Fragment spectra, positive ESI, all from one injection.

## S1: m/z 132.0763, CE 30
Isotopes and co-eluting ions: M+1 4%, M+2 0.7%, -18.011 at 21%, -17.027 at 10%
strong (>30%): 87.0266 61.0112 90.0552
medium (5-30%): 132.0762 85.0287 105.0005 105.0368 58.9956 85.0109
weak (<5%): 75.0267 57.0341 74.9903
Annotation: Ion formula C4H10N3O2+; adduct and structure open. Some main peaks are unassigned, so the spectrum may be mixed. RT 2.1 min.

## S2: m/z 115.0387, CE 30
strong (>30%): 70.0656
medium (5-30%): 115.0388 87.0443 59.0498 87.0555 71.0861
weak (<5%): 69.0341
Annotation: Small ions: 87.0443 C4H7O2+. The spectrum may be mixed. RT 2.2 min.

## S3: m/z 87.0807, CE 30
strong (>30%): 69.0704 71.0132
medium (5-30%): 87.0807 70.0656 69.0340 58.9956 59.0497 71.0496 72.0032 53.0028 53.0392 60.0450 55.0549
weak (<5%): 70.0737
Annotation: Neutral losses: H2O to 69.0704. Small ions: 71.0496 C4H7O+, 69.0704 C5H9+. The spectrum may be mixed. RT 2.1 min.

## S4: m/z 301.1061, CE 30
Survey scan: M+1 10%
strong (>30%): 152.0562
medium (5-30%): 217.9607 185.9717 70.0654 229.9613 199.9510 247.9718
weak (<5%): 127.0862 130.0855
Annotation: Small ions: 70.0654 C4H8N+. RT 2.2 min.

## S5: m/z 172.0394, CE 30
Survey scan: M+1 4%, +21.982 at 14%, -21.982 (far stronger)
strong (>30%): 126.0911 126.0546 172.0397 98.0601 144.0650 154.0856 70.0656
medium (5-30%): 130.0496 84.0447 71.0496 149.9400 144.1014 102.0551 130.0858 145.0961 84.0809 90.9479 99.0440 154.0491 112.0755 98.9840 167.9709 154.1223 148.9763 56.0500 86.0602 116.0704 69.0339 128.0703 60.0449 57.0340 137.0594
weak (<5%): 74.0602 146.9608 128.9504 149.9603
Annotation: Ion formula C5H11NNaO2S+; adduct and structure open. Another ion of the same compound would help confirm this. RT 2.2 min.

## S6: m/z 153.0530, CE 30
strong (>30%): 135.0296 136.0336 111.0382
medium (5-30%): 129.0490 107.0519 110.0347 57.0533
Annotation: Small ions: 110.0347 C4H4N3O+. The spectrum may be mixed. RT 2.2 min.

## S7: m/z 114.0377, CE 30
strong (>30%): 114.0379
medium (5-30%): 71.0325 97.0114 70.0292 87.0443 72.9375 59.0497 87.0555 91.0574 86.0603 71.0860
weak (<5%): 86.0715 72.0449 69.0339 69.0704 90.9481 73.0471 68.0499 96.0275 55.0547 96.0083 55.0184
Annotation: Ion formula probably C4H5N2O2+. What was isolated is the M+1 isotope of that ion. The spectrum may be mixed. RT 2.2 min.

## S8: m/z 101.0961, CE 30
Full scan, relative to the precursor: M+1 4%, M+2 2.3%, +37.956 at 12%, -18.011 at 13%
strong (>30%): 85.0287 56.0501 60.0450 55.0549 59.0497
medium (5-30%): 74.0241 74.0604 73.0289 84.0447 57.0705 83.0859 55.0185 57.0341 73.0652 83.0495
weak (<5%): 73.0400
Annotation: Ion formula C6H13O+; adduct and structure open. Some main peaks are unassigned, so the spectrum may be mixed. RT 2.2 min.

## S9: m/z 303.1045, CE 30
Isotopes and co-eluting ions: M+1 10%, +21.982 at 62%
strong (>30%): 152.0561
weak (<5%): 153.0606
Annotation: Ion formula probably C10H11N10O2+. Confidence 0.81. RT 2.2 min.
Peak formulas, by exact mass: 152.0561 = C5H6N5O+

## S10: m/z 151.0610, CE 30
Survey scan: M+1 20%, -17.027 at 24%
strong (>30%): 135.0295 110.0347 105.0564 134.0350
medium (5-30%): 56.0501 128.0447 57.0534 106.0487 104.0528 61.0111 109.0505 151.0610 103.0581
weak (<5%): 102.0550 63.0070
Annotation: Ion formula C5H12NO2S+; adduct and structure open. What was isolated is the M+1 isotope of that ion. RT 2.2 min.

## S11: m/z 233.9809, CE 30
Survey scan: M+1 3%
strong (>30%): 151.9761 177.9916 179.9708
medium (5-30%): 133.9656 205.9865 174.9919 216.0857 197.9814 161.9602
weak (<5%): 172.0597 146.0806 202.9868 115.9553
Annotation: Probably not a sample metabolite as such: iron adduct ion, FeC6H10O6+. Confidence 0.85. RT 2.1 min.

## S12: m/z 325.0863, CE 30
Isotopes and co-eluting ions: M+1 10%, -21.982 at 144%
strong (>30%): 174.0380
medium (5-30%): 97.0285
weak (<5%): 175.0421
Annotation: Ion formula probably C10H10N10NaO2+. Confidence 0.81. RT 2.2 min.
Peak formulas, by exact mass: 174.0380 = C5H5N5NaO+

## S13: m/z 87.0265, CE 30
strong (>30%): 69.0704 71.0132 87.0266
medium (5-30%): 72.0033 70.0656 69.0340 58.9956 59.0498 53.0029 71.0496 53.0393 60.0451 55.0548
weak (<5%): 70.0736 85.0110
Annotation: No annotation. The spectrum may be mixed. RT 2.2 min.

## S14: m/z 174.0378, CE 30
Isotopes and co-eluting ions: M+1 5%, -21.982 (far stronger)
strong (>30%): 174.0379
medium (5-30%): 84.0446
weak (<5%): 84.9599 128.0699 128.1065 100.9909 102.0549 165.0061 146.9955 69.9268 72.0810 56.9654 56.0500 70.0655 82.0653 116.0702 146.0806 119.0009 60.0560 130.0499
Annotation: Ion formula C5H5N5NaO+; adduct and structure open. Another ion of the same compound would help confirm this. RT 2.2 min.

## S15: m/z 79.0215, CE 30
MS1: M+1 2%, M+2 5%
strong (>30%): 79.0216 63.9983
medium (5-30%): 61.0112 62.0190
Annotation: Ion formula probably C2H7OS+. Confidence 0.90. RT 2.1 min.
Candidates for C2H6OS [M+H]+, with the chance of each: Dimethyl sulfoxide, C[S+](C)[O-]: 0.41 | 2-Mercaptoethanol, OCCS: 0.04 | other: 0.55
Peak formulas, by exact mass: 79.0216 = precursor | 61.0112 = C2H5S+ (loss of H2O)

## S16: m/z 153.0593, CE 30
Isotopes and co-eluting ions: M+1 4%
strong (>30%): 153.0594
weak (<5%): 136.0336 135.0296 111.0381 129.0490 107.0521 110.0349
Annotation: Ion formula C5H6N5O+; adduct and structure open. What was isolated is the M+1 isotope of that ion. RT 2.2 min.

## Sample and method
Source: Homo sapiens
This injection: treatment: nicotinamide 10 mM for 6 h, then pyruvate deprivation; material: colorectal cancer cells; strain: RKO; method: positive mode, HSS T3 reversed phase; time: 72 h pyruvate deprivation; genotype: wild-type
Study: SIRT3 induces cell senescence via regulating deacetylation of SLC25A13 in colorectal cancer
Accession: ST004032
